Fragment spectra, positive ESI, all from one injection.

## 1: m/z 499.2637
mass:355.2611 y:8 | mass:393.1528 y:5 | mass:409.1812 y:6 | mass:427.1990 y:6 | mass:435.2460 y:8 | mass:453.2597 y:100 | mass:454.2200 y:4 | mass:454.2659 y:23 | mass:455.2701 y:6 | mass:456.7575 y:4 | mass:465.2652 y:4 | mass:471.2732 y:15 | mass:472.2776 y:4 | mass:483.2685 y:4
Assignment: Candidate ion formulas, none certain: C24H39N2O9+ (62% of fragment height). Neutral losses: CH2O2 to 453.2597. Retention time: 4.9 min.

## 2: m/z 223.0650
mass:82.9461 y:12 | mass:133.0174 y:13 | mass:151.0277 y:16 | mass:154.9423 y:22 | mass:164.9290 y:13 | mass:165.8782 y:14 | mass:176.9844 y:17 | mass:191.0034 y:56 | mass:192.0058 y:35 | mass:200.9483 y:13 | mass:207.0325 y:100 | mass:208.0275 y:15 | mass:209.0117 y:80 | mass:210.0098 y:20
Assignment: Tentative composition C9H19S3+. Some main peaks are unassigned, so the spectrum may be mixed. Retention time: 4.6 min.

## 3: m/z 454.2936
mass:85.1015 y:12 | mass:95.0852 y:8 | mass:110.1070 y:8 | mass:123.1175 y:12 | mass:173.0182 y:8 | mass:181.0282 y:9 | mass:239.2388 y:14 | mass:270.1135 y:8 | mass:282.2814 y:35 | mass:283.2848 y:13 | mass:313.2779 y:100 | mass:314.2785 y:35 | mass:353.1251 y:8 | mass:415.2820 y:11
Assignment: Main product ions: 415.2820 C19H44O7P+, 123.1175 C9H15+, 85.1015 C6H13+. Composition C21H45NO7P+; not identified further. Retention time: 6.2 min.

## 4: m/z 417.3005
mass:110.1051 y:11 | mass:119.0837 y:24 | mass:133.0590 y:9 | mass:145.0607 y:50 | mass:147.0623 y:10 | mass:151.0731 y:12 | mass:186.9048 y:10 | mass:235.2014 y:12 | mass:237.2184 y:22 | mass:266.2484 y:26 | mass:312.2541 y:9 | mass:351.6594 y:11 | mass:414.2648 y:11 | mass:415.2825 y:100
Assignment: Tentative composition C26H41O4+. Some main peaks are unassigned, so the spectrum may be mixed. Retention time: 6.1 min.

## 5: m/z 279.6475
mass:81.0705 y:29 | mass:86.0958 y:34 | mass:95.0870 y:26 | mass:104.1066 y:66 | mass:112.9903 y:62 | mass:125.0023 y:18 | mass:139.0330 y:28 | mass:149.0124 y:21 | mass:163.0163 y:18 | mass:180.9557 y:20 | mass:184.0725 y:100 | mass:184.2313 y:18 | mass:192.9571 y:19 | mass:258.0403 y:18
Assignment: No confident match or formula. Retention time: 6.1 min.

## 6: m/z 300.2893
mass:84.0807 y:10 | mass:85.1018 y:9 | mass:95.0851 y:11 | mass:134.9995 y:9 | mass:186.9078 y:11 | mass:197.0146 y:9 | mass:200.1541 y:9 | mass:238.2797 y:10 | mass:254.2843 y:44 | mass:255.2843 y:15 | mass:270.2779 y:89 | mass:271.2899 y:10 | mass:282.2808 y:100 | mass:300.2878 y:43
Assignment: Likely formula C18H37NO2 ([M+H]+, ion C18H38NO2+). Retention time: 5.7 min.

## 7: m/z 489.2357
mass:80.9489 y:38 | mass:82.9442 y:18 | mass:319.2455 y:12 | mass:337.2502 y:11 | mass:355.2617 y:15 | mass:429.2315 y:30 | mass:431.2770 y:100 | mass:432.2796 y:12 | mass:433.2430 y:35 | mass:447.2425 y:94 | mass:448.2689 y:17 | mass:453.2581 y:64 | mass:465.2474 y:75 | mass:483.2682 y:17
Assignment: Neutral losses: HCl to 453.2581. Retention time: 4.9 min.

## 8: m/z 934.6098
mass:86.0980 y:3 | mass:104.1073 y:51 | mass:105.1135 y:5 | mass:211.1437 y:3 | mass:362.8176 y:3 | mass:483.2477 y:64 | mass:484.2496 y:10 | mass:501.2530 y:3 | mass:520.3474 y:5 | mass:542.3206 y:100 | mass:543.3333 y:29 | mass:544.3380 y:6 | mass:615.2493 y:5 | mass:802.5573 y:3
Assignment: Tentative composition C50H90NNaO11P+. Another ion of the same compound would help confirm this. Retention time: 6.1 min.

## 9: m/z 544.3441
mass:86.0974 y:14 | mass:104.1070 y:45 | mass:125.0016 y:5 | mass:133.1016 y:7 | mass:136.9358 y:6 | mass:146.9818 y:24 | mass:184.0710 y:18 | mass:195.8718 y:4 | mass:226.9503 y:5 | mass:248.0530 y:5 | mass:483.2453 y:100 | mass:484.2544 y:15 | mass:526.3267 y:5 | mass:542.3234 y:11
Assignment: Small ions: 133.1016 C10H13+, 104.1070 C5H14NO+. Commonly read as 104.1070 (choline), though other structures fit. Retention time: 6.1 min.

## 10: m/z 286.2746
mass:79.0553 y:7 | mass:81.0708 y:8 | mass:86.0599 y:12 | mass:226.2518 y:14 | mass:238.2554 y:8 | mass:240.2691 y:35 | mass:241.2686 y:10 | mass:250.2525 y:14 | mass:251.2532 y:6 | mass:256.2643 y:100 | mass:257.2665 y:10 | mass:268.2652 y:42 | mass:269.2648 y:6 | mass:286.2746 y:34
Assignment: Composition C17H36NO2+; not identified further. A better scan would help confirm this. Retention time: 5.4 min.

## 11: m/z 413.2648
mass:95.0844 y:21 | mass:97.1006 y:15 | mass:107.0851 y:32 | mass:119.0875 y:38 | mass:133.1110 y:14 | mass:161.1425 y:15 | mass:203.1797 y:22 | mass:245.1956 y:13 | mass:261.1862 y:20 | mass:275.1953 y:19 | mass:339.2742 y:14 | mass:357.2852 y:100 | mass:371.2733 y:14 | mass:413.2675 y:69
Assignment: Composition C24H38NaO4+; not identified further. A better scan would help confirm this. Some main peaks are unassigned, so the spectrum may be mixed. Retention time: 6.0 min.

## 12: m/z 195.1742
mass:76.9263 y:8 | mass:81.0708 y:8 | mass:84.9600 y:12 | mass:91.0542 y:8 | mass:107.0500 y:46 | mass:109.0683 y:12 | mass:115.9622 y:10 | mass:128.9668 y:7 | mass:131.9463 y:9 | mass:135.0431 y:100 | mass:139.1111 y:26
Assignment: Composition C13H23O+; not identified further. A better scan would help confirm this. Some main peaks are unassigned, so the spectrum may be mixed. Retention time: 6.2 min.

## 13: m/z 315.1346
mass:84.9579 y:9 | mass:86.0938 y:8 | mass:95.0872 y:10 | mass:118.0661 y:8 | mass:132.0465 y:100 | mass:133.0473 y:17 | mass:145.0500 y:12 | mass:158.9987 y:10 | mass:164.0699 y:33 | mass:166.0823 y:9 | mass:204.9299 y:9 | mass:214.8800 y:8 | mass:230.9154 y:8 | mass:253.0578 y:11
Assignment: Composition C17H19N2O4+; not identified further. A better scan would help confirm this. Some main peaks are unassigned, so the spectrum may be mixed. Retention time: 4.8 min.

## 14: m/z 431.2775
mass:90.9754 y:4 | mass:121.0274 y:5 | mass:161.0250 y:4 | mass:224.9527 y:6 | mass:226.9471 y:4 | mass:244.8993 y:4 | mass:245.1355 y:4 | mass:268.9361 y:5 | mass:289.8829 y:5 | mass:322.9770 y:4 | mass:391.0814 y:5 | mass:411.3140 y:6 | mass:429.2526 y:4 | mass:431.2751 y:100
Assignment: Composition C24H40NaO5+; not identified further. A better scan would help confirm this. Retention time: 4.8 min.

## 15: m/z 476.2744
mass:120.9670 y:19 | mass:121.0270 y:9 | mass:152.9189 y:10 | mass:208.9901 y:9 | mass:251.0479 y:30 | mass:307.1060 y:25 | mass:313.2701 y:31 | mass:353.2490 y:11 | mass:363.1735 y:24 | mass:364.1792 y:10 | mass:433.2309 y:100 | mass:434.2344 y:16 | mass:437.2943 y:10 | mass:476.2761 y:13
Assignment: Likely the lipid LPE 16:0 (C21H44NO7P, [M+Na]+). Retention time: 6.2 min.

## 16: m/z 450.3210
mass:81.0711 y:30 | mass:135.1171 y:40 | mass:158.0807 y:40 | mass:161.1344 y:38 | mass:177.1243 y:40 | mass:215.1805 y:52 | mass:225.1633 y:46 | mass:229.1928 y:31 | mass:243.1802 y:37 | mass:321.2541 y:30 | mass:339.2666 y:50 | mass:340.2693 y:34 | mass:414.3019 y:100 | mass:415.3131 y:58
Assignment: Main product ions: 414.3019 C26H40NO3+, 225.1633 C17H21+, 215.1805 C16H23+. [M+H]+ of C26H43NO5; probably glycodeoxycholic acid, CC(CCC(=O)NCC(=O)O)C1CCC2C3CCC4CC(O)CCC4(C)C3CC(O)C12C or a near isomer. Retention time: 5.1 min.

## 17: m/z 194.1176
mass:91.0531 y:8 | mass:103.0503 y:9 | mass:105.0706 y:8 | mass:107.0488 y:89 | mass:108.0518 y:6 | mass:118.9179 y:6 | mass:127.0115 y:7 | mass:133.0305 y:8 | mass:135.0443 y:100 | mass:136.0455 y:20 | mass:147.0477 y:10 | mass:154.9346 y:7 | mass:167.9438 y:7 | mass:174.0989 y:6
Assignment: Composition C11H16NO2+; not identified further. A better scan would help confirm this. Retention time: 5.0 min.
Structure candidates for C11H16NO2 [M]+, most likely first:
  (4-carboxyphenyl)methyl-trimethylazanium, C[N+](C)(C)Cc1ccc(C(=O)O)cc1 (24%)
  other (76%)

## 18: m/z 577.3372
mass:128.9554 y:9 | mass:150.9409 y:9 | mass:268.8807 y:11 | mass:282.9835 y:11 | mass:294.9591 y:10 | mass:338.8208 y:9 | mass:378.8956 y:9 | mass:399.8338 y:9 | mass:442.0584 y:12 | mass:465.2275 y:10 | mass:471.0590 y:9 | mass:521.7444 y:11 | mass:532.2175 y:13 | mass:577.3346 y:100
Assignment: Tentative composition C30H50NaO9+. Another ion of the same compound would help confirm this. Retention time: 4.8 min.

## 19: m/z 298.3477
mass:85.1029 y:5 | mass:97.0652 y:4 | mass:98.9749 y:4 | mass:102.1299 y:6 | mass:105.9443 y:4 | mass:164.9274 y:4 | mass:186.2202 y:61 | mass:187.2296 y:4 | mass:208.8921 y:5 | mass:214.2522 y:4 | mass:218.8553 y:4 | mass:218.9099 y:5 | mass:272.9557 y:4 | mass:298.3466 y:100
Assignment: Composition C20H44N+; not identified further. A better scan would help confirm this. Retention time: 5.8 min.

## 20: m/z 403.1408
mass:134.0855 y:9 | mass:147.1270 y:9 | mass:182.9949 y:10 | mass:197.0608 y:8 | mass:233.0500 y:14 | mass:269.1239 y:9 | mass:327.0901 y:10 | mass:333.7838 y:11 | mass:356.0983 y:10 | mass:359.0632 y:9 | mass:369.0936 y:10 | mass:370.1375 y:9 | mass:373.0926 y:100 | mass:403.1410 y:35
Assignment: Tentative composition C21H23O8+. Class: Flavonoids. Retention time: 5.0 min.

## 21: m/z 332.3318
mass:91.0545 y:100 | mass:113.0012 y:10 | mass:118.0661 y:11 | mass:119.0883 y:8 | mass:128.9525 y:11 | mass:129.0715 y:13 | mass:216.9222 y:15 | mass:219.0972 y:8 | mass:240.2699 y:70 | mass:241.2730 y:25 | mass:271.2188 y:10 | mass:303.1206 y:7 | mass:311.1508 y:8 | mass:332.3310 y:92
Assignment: [M]+ of C23H42N; a weak lead is Benzyl-dimethyl-tetradecylammonium, CCCCCCCCCCCCCC[N+](C)(C)Cc1ccccc1 or something close to it. Class: Benzene and substituted derivatives. A better scan would help confirm this. Retention time: 6.2 min.
Structure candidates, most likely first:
  Benzyl-dimethyl-tetradecylammonium, CCCCCCCCCCCCCC[N+](C)(C)Cc1ccccc1 as [M]+ (52%)
  Piptamine(antibiotic), CCCCCCCCCCCCCCCN(C)Cc1ccccc1 as [M+H]+ (5%)
  N-benzylhexadecan-1-amine, CCCCCCCCCCCCCCCCNCc1ccccc1 as [M+H]+ (4%)
  other (39%)

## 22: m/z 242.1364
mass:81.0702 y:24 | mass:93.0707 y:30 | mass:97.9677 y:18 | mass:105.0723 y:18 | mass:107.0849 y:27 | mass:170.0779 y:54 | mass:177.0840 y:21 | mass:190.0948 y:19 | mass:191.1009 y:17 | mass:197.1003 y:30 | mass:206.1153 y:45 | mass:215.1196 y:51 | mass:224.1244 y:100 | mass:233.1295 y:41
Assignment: Neutral losses: 2 H2O to 206.1153. Small ions: 107.0849 C8H11+. Retention time: 4.9 min.

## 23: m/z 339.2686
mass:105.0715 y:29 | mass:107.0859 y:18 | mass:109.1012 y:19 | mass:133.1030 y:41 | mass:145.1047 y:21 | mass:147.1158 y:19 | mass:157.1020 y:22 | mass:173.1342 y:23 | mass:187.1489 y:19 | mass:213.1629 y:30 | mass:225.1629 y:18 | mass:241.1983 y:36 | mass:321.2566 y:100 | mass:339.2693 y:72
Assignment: Peaks explained: 321.2566 C24H33+, 225.1629 C17H21+, 187.1489 C14H19+, 157.1020 C12H13+, 109.1012 C8H13+, 107.0859 C8H11+. Tentative composition C24H35O+. Retention time: 6.0 min.

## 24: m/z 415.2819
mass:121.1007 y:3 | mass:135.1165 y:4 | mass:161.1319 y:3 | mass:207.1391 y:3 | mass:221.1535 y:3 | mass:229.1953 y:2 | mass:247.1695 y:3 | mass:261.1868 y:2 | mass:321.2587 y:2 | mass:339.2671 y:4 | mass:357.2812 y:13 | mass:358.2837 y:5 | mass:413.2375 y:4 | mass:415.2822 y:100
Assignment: Fragments: 161.1319 C12H17+, 135.1165 C10H15+. Composition C24H40NaO4+; not identified further. Class: Steroids and steroid derivatives. Possibly formed in the source. Retention time: 6.0 min.

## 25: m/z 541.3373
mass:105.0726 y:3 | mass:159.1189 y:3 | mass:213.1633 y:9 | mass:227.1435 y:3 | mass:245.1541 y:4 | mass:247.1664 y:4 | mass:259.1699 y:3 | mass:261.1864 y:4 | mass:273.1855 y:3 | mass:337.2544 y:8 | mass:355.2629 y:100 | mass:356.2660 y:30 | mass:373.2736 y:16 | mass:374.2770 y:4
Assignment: Fragments: 373.2736 C24H37O3+, 245.1541 C16H21O2+, 213.1633 C16H21+. Likely formula C29H48O9 ([M+H]+, ion C29H49O9+). Some main peaks are unassigned, so the spectrum may be mixed. Retention time: 4.5 min.

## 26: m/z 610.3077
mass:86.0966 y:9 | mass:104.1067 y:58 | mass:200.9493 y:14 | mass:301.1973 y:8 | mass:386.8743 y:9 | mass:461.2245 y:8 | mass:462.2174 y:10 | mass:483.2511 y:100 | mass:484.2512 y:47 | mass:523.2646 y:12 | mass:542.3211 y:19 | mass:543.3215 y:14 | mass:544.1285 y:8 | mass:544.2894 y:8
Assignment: Small ions: 104.1067 C5H14NO+, 86.0966 C5H12N+. Commonly read as 104.1067 (choline), though other structures fit. Retention time: 6.1 min.

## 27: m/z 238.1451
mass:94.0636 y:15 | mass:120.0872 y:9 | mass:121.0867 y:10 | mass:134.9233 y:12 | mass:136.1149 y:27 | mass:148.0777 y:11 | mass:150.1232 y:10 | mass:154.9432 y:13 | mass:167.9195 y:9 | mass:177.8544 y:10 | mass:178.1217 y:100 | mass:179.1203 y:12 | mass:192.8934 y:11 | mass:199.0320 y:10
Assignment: Composition C13H20NO3+; not identified further. A better scan would help confirm this. Retention time: 4.6 min.

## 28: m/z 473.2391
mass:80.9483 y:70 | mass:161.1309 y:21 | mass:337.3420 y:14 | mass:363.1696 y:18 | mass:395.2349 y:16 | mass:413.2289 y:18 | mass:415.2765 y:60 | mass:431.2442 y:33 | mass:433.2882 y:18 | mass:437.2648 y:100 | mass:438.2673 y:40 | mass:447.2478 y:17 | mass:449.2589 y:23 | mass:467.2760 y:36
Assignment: Tentative composition C24H33N4O6+. The call may need more than this one scan. Some main peaks are unassigned, so the spectrum may be mixed. Retention time: 6.0 min.

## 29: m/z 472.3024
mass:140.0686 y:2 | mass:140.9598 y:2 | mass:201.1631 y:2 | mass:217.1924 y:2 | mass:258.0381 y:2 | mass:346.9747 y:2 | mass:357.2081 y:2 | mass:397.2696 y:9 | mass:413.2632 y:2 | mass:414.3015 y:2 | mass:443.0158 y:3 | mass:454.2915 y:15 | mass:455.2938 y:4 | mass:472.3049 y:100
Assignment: Composition C26H43NNaO5+; not identified further. A better scan would help confirm this. Retention time: 5.1 min.

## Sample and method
Sample origin: Parabacteroides
Acquired on: maXis
This injection: extract: methanol; material: bacterial culture; time: 72 h anaerobic incubation; medium: fecal culture medium with bile salts; method: polar C18 reverse phase, positive ESI, maXis Q-ToF; strain: Parabacteroides sp. D13
Title: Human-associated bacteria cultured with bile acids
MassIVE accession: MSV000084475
